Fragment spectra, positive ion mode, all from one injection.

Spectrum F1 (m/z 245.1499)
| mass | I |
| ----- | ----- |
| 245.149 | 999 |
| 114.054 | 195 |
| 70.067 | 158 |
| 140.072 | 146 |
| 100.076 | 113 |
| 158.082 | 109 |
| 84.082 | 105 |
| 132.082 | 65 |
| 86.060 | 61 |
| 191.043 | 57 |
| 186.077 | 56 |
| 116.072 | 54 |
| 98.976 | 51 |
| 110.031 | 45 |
The ion is C11H21N2O4+. A better scan would help confirm this. Retention 18 s.

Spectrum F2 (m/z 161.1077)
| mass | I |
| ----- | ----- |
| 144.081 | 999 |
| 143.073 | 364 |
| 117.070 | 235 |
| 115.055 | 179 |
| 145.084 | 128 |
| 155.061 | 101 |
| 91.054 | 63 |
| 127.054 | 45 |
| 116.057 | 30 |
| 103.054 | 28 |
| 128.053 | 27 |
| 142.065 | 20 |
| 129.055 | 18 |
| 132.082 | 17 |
[M+H]+ of C10H12N2, probably Tryptamine, NCCc1c[nH]c2ccccc12. Class: Indoles and derivatives. Retention 115 s.
Possible structures for C10H12N2 [M+H]+ (probability): Tryptamine, NCCc1c[nH]c2ccccc12: 83%; other: 17%
Peak formulas, by exact mass: 91.054 C7H7+ loss of C3H6N2; 115.055 C9H7+ loss of CH6N2; 117.070 C9H9+ loss of CH4N2; 143.073 C10H9N+•; 144.081 C10H10N+ loss of NH3

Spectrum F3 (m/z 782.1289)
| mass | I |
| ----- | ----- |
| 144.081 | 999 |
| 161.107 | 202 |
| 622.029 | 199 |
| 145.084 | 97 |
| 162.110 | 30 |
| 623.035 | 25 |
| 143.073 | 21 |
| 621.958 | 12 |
By mass alone: 161.107 C10H13N2+, 144.081 C10H10N+. Formula: undetermined. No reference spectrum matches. Retention 112 s.

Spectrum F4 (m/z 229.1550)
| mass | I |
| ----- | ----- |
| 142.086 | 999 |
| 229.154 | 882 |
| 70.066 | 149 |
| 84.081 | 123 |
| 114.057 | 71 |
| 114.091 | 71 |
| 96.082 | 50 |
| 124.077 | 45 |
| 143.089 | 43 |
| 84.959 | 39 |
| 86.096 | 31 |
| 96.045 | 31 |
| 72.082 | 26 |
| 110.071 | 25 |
[M]+ of C11H21N2O3; best candidate, uncertain: Tmap, CC(C(=O)N1CCCC1C(=O)[O-])[N+](C)(C)C. Retention 30 s.
Possible structures (probability): Tmap, CC(C(=O)N1CCCC1C(=O)[O-])[N+](C)(C)C as [M]+: 65%; C[N+](C)(C)CCC(=O)N1CCCC1C(=O)O as [M]+ (in silico): 3%; other: 32%
Peak formulas, by exact mass: 70.066 C4H8N+; 84.081 C5H10N+; 114.091 C6H12NO+; 124.077 C7H10NO+; 142.086 C7H12NO2+ loss of C4H9NO; 229.154 C11H21N2O3+ precursor

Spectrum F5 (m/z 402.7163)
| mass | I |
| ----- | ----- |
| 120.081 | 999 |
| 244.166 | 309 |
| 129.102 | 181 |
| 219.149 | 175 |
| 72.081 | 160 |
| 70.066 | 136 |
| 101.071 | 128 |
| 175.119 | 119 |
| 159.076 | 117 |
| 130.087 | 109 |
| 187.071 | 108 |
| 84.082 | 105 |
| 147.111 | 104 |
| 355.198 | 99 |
By mass alone: 159.076 C6H11N2O3+, 120.081 C8H10N+, 101.071 C4H9N2O+, 72.081 C4H10N+, 70.066 C4H8N+. Possible markers: 120.081 (phenylalanine immonium). Formula: undetermined. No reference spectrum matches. Retention 158 s.

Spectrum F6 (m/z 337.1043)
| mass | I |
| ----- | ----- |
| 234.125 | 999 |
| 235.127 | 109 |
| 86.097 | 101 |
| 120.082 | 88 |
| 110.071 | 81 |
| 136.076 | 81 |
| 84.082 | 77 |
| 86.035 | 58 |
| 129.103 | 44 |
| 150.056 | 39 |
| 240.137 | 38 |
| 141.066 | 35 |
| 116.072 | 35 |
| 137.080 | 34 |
By mass alone: 136.076 C8H10NO+, 110.071 C5H8N3+, 86.097 C5H12N+. Formula: undetermined. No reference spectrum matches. Retention 162 s.

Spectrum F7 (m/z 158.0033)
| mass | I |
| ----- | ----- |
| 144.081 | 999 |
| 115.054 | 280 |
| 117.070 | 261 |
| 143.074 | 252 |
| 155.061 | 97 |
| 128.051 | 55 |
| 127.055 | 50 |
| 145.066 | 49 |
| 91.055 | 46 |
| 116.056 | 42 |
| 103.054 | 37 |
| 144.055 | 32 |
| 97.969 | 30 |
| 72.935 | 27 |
Formula: undetermined. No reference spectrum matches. Retention 119 s.

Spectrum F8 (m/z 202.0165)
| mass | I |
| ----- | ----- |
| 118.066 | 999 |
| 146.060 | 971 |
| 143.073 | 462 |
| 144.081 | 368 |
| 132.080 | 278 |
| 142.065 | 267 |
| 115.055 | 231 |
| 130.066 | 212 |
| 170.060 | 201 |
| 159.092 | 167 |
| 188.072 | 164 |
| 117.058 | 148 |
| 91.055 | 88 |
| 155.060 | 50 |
Formula: undetermined. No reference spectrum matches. Retention 91 s.

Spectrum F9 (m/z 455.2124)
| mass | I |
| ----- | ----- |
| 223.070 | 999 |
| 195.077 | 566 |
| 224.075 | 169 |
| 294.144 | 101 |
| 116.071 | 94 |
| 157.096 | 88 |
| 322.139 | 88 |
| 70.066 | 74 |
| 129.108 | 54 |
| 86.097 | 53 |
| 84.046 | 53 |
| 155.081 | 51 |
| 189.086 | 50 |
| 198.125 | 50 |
By mass alone: 116.071 C5H10NO2+, 86.097 C5H12N+. Formula: undetermined. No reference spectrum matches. Retention 147 s.

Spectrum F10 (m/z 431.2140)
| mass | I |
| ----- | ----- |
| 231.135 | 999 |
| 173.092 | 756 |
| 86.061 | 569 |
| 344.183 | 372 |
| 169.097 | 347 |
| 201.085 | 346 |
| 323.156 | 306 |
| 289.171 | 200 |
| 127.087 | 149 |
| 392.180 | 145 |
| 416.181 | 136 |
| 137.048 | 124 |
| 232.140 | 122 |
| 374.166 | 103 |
C18H31N4O8+; most likely C18H30N4O8 as [M+H]+. No structure assigned. Retention 33 s.
Possible structures for C18H30N4O8 [M+H]+ (probability): CC(C)C(NC(=O)C1CC(O)CN1C(=O)C1CC(O)CN1C(=O)C(N)CO)C(=O)O (in silico): 18%; other: 82%
Peak formulas, by exact mass: 86.061 C4H8NO+; 127.087 C6H11N2O+; 137.048 C7H7NO2+•; 169.097 C8H13N2O2+; 173.092 C7H13N2O3+; 231.135 C10H19N2O4+; 323.156 C11H23N4O7+; 344.183 C15H26N3O6+ loss of C3H5NO2

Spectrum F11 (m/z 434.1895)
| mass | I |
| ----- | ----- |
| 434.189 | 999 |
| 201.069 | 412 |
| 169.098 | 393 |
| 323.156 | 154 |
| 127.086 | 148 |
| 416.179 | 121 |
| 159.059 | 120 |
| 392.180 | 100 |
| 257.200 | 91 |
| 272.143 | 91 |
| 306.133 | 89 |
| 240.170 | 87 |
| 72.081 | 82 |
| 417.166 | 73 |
C17H32N5O4S2+; most likely C17H31N5O4S2 as [M+H]+. No structure assigned. Retention 35 s.
Peak formulas, by exact mass: 72.081 C4H10N+; 127.086 C6H11N2O+; 159.059 C6H11N2OS+; 169.098 C8H13N2O2+; 240.170 C12H22N3O2+; 272.143 C12H22N3O2S+; 392.180 C15H30N5O3S2+ loss of C2H2O; 416.179 C17H30N5O3S2+ loss of H2O; 434.189 C17H32N5O4S2+ precursor

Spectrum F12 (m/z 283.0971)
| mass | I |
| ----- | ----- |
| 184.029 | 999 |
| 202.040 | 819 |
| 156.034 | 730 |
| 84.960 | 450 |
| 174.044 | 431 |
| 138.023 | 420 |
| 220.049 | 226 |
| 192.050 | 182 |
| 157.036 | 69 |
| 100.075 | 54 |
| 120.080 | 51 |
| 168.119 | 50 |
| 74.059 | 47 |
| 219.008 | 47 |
Probably not a sample metabolite as such: calcium adduct ion, CaC11H19N2O4+. Retention 44 s.

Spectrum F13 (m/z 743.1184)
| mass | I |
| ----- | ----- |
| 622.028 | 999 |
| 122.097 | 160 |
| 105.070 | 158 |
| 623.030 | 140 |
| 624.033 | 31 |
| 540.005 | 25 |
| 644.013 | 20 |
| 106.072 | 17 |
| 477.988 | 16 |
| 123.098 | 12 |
By mass alone: 122.097 C8H12N+, 105.070 C8H9+. Formula: undetermined. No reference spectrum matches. Retention 57 s.

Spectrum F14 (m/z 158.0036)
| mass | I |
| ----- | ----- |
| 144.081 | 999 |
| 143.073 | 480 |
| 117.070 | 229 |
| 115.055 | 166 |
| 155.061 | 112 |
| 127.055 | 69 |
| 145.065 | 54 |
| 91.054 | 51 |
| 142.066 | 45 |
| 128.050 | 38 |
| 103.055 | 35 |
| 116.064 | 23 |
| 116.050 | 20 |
Formula: undetermined. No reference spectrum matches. Retention 117 s.

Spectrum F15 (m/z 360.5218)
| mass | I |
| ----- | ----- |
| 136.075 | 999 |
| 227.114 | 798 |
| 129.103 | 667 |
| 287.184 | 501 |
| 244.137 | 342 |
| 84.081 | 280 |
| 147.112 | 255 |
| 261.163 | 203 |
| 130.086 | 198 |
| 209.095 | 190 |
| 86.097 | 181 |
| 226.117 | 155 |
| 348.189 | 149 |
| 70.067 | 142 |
By mass alone: 147.112 C6H15N2O2+, 130.086 C6H12NO2+, 129.103 C6H13N2O+, 86.097 C5H12N+, 84.081 C5H10N+. Possible markers: 86.097 (leucine or isoleucine immonium), 84.081 (lysine or pipecolate immonium). Formula: undetermined. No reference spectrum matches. Retention 149 s.

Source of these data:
Organism or sample type: Acinonyx jubatus
Instrument: maXis
Preparation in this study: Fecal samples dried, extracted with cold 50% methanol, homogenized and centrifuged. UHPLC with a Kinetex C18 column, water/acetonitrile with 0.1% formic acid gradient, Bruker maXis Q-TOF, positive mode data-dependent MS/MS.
Sample metadata: extract: 50% methanol; material: feces; treatment: beef-only diet; method: C18 UHPLC, maXis Q-TOF, positive mode
Data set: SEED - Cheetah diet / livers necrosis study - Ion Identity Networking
Tags: cheetah, liver, diet, food, fecal
